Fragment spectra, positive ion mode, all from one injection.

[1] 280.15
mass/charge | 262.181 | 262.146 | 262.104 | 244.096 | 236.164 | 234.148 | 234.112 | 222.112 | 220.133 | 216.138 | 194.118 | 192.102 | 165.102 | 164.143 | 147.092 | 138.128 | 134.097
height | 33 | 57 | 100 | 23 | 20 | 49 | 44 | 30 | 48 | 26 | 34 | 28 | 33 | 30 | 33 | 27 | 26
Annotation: Small ions: 165.102 C9H13N2O+, 164.143 C11H18N+, 138.128 C9H16N+, 134.097 C9H12N+. No formula scored well. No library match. Retention time: 0.7 min.

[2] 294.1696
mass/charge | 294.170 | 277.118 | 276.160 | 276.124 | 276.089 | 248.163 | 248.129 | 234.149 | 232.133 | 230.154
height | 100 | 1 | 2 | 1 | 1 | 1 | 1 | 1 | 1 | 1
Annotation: No formula scored well. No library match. Retention time: 0.7 min.

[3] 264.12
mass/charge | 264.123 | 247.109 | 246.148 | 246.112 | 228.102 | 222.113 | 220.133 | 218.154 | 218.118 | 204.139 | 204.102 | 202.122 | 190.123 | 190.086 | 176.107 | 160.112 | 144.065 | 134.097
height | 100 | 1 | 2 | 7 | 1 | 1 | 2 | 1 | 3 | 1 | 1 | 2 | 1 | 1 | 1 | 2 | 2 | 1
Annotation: Small ions: 144.065 C6H10NO3+, 134.097 C9H12N+. No formula scored well. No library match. Retention time: 0.7 min.

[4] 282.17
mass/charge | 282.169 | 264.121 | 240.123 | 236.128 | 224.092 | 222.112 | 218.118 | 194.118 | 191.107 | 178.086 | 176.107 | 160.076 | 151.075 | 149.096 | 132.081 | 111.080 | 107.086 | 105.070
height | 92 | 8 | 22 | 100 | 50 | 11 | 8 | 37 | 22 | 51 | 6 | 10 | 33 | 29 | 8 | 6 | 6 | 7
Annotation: Small ions: 149.096 C10H13O+, 132.081 C9H10N+, 111.080 C7H11O+, 107.086 C8H11+, 105.070 C8H9+. No formula scored well. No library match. Retention time: 0.7 min.

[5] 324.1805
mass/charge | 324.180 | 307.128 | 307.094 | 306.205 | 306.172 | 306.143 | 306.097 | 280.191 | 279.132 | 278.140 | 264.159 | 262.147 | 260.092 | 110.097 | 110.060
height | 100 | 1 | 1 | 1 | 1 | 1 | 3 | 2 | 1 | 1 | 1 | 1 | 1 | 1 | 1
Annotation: Small ions: 110.097 C7H12N+, 110.060 C6H8NO+. No formula scored well. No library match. Retention time: 0.7 min.

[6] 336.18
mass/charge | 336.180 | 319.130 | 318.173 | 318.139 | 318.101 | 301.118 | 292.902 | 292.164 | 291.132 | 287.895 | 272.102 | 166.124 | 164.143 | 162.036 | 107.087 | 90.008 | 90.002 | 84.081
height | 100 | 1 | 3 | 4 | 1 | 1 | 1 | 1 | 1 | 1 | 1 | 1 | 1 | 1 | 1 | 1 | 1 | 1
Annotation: Small ions: 164.143 C11H18N+, 84.081 C5H10N+. No formula scored well. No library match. Retention time: 0.7 min.

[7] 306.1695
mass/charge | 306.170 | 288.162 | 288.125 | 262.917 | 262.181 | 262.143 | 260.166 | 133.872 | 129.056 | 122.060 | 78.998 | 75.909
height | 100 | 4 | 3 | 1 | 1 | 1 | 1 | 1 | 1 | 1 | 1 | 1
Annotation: Small ions: 122.060 C7H8NO+. No formula scored well. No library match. Retention time: 0.7 min.

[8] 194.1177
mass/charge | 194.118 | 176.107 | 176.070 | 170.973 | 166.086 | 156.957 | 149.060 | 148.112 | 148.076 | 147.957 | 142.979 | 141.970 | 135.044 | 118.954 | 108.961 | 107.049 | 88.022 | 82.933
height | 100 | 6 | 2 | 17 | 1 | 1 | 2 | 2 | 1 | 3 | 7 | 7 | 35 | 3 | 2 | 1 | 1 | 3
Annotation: Small ions: 148.112 C10H14N+. No formula scored well. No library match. Retention time: 0.7 min.

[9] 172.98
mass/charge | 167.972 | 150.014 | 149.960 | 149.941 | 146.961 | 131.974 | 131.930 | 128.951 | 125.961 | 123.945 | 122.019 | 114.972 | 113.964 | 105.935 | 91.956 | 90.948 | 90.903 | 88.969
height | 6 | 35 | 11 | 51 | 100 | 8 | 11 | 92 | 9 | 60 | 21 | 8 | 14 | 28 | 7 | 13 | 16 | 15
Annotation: Reads as inorganic or metal-containing ion. (p = 0.80). Retention time: 0.8 min.

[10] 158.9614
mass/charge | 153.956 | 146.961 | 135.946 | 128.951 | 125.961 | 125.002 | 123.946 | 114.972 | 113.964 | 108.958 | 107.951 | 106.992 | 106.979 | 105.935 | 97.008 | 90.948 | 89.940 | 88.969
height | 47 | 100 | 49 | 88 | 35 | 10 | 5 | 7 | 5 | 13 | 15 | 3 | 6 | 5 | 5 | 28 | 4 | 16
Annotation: Reads as inorganic or metal-containing ion. (p = 0.80). Retention time: 1.5 min.

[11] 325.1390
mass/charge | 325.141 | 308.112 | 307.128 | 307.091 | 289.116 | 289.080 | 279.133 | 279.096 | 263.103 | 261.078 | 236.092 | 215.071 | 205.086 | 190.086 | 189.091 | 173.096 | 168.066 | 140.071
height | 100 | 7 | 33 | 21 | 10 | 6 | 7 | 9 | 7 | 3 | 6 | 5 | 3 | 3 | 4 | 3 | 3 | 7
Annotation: Small ions: 168.066 C8H10NO3+, 140.071 C7H10NO2+. No formula scored well. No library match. Retention time: 1.6 min.

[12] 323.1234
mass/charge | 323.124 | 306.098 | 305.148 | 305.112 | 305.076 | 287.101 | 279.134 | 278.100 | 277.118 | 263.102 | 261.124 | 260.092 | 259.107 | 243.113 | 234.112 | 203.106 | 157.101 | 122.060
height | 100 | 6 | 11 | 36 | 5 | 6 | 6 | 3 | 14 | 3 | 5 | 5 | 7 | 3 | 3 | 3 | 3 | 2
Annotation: Small ions: 157.101 C12H13+, 122.060 C7H8NO+. No formula scored well. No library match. Retention time: 1.7 min.

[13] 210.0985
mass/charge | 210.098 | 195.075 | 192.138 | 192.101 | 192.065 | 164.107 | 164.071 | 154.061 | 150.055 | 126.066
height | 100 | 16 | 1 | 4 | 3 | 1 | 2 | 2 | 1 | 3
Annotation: Small ions: 164.107 C10H14NO+, 154.061 C6H8N3O2+, 126.066 C5H8N3O+. No formula scored well. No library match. Retention time: 1.7 min.

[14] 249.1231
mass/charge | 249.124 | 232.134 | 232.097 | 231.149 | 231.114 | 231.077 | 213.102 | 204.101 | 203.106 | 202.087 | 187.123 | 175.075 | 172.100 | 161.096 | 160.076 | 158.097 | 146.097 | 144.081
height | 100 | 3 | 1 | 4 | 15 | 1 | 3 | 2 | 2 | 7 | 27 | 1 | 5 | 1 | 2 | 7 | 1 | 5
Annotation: Small ions: 158.097 C11H12N+, 144.081 C10H10N+. No formula scored well. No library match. Retention time: 1.7 min.

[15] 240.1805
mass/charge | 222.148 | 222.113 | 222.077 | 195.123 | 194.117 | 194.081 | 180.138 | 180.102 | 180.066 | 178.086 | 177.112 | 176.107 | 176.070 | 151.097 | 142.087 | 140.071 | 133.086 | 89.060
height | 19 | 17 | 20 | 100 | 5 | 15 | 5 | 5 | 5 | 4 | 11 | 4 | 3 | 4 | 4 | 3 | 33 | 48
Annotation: No formula scored well. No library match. Retention time: 1.7 min.

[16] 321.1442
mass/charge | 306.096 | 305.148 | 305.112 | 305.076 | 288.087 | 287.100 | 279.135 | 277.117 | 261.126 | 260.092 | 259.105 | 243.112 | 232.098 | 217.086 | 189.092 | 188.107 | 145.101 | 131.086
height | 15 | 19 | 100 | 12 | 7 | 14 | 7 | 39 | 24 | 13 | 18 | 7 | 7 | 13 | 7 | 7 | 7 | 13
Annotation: Small ions: 145.101 C11H13+, 131.086 C10H11+. No formula scored well. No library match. Retention time: 1.8 min.

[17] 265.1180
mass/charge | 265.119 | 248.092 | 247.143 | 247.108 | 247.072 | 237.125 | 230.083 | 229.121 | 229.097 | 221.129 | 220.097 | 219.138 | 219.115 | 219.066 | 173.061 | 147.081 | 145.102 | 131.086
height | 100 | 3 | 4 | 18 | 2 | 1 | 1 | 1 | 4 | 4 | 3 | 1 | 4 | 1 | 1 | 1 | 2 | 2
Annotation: Small ions: 131.086 C10H11+. No formula scored well. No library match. Retention time: 1.8 min.

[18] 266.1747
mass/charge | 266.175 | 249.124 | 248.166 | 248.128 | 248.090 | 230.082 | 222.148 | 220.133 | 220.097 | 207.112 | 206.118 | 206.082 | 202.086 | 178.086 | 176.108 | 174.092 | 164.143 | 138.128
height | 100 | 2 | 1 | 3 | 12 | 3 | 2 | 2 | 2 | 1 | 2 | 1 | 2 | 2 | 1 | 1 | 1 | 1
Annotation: Small ions: 164.143 C11H18N+, 138.128 C9H16N+. No formula scored well. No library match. Retention time: 1.8 min.

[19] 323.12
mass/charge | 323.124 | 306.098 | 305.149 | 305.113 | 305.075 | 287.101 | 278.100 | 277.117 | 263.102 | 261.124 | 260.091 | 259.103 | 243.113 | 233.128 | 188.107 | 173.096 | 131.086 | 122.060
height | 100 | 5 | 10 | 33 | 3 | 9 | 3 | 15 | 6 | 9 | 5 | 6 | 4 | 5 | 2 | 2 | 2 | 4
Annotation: Small ions: 131.086 C10H11+, 122.060 C7H8NO+. No formula scored well. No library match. Retention time: 1.9 min.

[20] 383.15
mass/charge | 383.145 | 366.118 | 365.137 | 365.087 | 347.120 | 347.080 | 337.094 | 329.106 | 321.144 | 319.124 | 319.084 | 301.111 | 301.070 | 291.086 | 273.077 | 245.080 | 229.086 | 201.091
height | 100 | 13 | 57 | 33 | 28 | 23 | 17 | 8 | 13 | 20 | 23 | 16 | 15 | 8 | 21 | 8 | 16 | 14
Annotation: Reads as calcium adduct ion (CaC13H30N3O5Cl+). (p = 0.68). Retention time: 1.9 min.

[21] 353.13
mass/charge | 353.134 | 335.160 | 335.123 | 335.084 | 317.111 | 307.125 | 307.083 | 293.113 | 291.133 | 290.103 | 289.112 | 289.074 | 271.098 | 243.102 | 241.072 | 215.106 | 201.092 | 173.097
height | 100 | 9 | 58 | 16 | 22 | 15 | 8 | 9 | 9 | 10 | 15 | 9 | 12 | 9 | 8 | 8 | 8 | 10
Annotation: Reads as calcium adduct ion (CaC16H26N2O2Cl+). (p = 0.71). Retention time: 1.9 min.

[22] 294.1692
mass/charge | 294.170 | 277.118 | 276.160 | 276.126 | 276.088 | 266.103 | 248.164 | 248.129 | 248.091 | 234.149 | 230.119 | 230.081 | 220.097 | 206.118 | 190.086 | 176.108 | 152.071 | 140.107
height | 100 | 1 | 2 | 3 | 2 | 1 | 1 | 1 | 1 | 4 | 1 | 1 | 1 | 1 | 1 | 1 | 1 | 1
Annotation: Small ions: 152.071 C8H10NO2+, 140.107 C8H14NO+. No formula scored well. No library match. Retention time: 1.9 min.

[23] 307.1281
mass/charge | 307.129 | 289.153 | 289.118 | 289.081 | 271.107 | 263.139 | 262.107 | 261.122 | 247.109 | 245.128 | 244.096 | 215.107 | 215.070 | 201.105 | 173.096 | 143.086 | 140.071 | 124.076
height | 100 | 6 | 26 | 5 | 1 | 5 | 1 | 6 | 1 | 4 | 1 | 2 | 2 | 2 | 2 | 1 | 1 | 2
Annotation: Small ions: 143.086 C11H11+, 140.071 C7H10NO2+, 124.076 C7H10NO+. No formula scored well. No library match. Retention time: 1.9 min.

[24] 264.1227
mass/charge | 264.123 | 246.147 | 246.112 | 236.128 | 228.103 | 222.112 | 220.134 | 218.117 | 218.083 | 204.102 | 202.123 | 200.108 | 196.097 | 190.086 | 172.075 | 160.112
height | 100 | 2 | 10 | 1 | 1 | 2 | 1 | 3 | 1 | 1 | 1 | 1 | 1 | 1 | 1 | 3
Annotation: Small ions: 160.112 C11H14N+. No formula scored well. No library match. Retention time: 1.9 min.

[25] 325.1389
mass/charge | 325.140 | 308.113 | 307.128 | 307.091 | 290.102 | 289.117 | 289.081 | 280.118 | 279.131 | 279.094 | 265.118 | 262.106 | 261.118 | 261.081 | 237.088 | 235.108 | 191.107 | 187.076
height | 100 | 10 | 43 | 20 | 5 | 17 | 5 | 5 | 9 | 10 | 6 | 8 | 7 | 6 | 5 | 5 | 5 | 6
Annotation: No formula scored well. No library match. Retention time: 1.9 min.

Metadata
Source given for the study: environmental samples
MS platform: Q Exactive
Study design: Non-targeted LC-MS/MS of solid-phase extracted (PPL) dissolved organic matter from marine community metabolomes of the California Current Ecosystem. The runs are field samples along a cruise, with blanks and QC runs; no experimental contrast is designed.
Latitude and longitude as deposited: 34.85 N, 121.44 W
Method: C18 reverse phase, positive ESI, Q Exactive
Material: seawater dissolved organic matter
Extract: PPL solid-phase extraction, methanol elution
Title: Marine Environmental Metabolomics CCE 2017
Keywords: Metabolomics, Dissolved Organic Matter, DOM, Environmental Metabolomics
